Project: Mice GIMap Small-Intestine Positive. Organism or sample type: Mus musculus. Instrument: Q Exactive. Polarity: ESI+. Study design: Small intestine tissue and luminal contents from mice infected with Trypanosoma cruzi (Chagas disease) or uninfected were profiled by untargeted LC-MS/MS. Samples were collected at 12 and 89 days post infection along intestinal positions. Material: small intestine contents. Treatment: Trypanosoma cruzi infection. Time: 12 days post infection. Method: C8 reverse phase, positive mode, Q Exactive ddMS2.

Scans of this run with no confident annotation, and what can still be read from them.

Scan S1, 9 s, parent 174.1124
55.055|9 <C4H7+>
60.045|11 <C2H6NO+>
69.034|9 <C4H5O+>
70.065|6 <C4H8N+>
72.081|65 <C4H10N+>
84.044|6 <C4H6NO+ loss of C4H10O2>
84.081|62 <C5H10N+ loss of C3H6O3>
85.028|7 <C4H5O2+ loss of C4H11NO>
88.022|25
91.054|23 <C7H7+ loss of CH9NO3>
104.049|7 <C7H6N+ loss of CH10O3>
105.070|17
112.076|100 <C6H10NO+ loss of C2H6O2>
113.060|7 <C6H9O2+ loss of C2H7NO>
118.086|6 <C5H12NO2+ loss of C3H4O>
119.085|19
129.069|6
129.102|12
130.032|20
130.065|32
130.086|19 <C6H12NO2+ loss of C2H4O>
132.044|11
133.101|13
147.063|7
147.080|8
147.092|6
147.117|8
158.060|13
-> Likely formula C8H15NO3 ([M+H]+, ion C8H16NO3+). Confidence 0.77.

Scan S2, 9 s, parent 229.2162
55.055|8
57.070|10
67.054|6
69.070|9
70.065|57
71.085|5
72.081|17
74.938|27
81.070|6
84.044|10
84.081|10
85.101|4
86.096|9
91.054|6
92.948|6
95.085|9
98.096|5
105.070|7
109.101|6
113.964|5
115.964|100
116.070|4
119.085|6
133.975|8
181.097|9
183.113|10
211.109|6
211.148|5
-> Small ions: 71.085 C5H11+, 69.070 C5H9+, 57.070 C4H9+, 55.055 C4H7+.

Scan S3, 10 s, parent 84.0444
55.055|2
56.050|47 <C3H6N+ loss of CO>
57.070|6
67.054|2
84.044|100 <C4H6NO+ precursor>
-> Likely formula C4H5NO ([M+H]+, ion C4H6NO+). Confidence 0.80.

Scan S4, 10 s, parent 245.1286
55.055|8 <C4H7+>
57.070|7 <C4H9+>
67.054|9 <C5H7+>
69.070|14 <C5H9+>
70.065|47 <C4H8N+>
72.081|11 <C4H10N+>
79.054|7 <C6H7+>
81.070|16 <C6H9+>
86.096|100 <C5H12N+>
91.054|18 <C7H7+>
93.070|10 <C7H9+>
95.085|15 <C7H11+>
98.060|18 <C5H8NO+>
105.070|18 <C8H9+>
107.086|8 <C8H11+>
109.101|6 <C8H13+>
113.035|11 <C4H5N2O2+>
119.086|11 <C9H11+>
120.081|51 <C8H10N+>
121.101|9 <C9H13+>
131.085|7 <C10H11+>
133.101|9 <C10H13+>
145.101|7 <C11H13+>
154.074|16 <C7H10N2O2+•>
161.133|6 <C12H17+ loss of C2N2O2>
185.096|7 <C13H13O+ loss of CH4N2O>
197.129|6
245.128|38 <C14H17N2O2+ precursor>
-> Likely cyclo(L-Phe-D-Pro), O=C1NC(Cc2ccccc2)C(=O)N2CCCC12 or a close isomer (C14H16N2O2, [M+H]+). Confidence 0.81.
Candidates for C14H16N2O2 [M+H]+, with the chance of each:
  cyclo(L-Phe-D-Pro), O=C1NC(Cc2ccccc2)C(=O)N2CCCC12, p=0.81
  none of these, p=0.19

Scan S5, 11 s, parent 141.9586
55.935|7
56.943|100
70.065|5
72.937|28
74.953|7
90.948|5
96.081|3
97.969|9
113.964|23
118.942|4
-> Likely inorganic or metal-containing ion. Confidence 0.80.

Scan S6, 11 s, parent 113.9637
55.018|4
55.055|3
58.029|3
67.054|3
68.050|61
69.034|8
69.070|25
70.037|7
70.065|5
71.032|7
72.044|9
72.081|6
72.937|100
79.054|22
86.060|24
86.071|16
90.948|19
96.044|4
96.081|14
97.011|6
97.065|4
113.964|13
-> Probably not a sample metabolite as such: iron adduct ion, FeC2H4NO+. Confidence 0.97.

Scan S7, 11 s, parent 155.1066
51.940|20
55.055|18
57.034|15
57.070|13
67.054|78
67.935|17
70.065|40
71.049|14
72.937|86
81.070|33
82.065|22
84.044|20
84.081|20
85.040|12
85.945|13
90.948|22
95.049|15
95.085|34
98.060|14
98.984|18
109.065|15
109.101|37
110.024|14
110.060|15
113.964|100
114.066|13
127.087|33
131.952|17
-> Losses from the precursor: CH2O2 to 109.101, C2H6O to 109.065, C2H4O2 to 95.085. Small ions: 127.087 C6H11N2O+, 114.066 C4H8N3O+, 110.060 C6H8NO+, 109.101 C8H13+, 109.065 C7H9O+, 98.060 C5H8NO+, 95.085 C7H11+, 95.049 C6H7O+, 85.040 C3H5N2O+, 84.081 C5H10N+, 84.044 C4H6NO+, 82.065 C5H8N+, 81.070 C6H9+, 71.049 C4H7O+, 67.054 C5H7+, 57.070 C4H9+, 57.034 C3H5O+, 55.055 C4H7+.

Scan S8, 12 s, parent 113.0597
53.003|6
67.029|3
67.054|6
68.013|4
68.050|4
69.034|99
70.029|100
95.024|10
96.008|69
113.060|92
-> The ion is C6H9O2+.

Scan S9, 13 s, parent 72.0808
53.039|4
55.018|7
55.055|90 <C4H7+ loss of NH3>
56.050|6 <C3H6N+ loss of CH4>
57.058|31
72.081|100 <C4H10N+ precursor>
-> The ion is C4H10N+. May be an in-source fragment. Confidence 1.00.

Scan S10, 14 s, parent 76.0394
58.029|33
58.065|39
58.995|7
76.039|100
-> Likely formula C2H5NO2 ([M+H]+, ion C2H6NO2+).

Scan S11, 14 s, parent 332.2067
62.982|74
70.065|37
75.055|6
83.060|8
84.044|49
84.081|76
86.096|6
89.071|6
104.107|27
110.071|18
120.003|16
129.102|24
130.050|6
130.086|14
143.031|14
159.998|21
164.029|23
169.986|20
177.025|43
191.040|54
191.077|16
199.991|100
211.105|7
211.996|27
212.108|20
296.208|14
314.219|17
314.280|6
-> Small ions: 130.086 C6H12NO2+, 130.050 C5H8NO3+, 129.102 C6H13N2O+, 110.071 C5H8N3+, 104.107 C5H14NO+, 89.071 C3H9N2O+, 86.096 C5H12N+, 84.081 C5H10N+, 84.044 C4H6NO+, 83.060 C4H7N2+, 75.055 C2H7N2O+, 70.065 C4H8N+.

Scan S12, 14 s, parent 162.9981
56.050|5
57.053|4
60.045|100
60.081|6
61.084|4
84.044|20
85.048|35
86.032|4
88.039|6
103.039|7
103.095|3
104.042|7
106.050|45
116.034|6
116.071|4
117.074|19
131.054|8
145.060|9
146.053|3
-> Not annotated.

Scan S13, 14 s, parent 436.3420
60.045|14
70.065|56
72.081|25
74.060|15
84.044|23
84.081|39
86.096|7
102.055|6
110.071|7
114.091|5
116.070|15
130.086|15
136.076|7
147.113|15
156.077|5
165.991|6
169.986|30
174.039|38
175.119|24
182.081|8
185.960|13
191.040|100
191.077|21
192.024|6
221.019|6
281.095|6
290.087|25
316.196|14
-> The ion is C26H46NO4+. A better scan would help confirm this.

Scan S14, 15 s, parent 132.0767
69.070|5
86.096|34
87.055|4 <C3H7N2O+ loss of CH3NO>
90.055|100 <C3H8NO2+ loss of CH2N2>
132.077|50 <C4H10N3O2+ precursor>
-> Likely Creatine, CN(CC(=O)O)C(=N)N (C4H9N3O2, [M+H]+). Confidence 0.89.
Candidates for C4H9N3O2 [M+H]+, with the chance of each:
  Creatine, CN(CC(=O)O)C(=N)N, p=0.89
  none of these, p=0.11

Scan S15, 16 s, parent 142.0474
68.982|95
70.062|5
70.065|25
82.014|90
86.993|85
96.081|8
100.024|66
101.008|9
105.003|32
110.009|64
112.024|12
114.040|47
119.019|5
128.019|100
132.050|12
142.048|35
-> The ion is C4H9NNaO3+. Another ion of the same compound would help confirm this. Some main peaks are unassigned, so the spectrum may be mixed.

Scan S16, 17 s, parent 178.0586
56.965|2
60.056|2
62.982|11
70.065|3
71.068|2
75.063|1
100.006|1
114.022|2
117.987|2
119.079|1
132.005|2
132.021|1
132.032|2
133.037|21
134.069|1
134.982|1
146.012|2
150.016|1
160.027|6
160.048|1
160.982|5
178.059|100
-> [M+Na]+ of C6H9N3O2; best candidate, uncertain: histidine, NC(Cc1c[nH]cn1)C(=O)O.

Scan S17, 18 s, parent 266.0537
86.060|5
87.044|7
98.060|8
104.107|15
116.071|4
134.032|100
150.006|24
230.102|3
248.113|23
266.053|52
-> Small ions: 98.060 C5H8NO+, 87.044 C4H7O2+. Tentative formulas, best first: C7H13N3O6P+ (66% of fragment height).

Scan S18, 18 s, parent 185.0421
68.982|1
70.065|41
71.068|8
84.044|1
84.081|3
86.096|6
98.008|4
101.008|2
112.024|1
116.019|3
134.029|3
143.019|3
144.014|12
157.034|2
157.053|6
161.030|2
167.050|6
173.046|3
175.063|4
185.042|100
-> Unknown.

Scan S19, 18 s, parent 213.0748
70.065|27 <C4H8N+>
83.060|7 <C4H7N2+>
93.045|6 <C5H5N2+>
95.060|3
110.071|100 <C5H8N3+>
116.071|4
122.071|7 <C6H8N3+ loss of H6KNO2>
156.077|16 <C6H10N3O2+ loss of H4KN>
167.093|5
195.088|9
196.048|14 <C6H11KN3O2+ loss of NH3>
213.076|10 <C6H14KN4O2+ precursor>
-> [M+K]+ of C6H14N4O2; a weak lead is Arginine, NC(N)=NCCCC(N)C(=O)O or something close to it. Confidence 0.57.
Candidates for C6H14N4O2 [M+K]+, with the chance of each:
  Arginine, NC(N)=NCCCC(N)C(=O)O, p=0.33
  none of these, p=0.67
